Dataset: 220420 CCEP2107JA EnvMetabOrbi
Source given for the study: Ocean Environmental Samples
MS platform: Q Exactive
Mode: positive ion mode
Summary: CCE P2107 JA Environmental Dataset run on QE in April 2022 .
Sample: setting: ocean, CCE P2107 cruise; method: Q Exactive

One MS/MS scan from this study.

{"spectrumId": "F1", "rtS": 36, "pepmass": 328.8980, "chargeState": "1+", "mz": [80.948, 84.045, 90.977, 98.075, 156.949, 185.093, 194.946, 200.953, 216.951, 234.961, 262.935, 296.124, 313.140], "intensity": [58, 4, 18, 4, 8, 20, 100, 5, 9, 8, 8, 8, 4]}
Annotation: Reads as inorganic or metal-containing ion. Confidence 0.65.
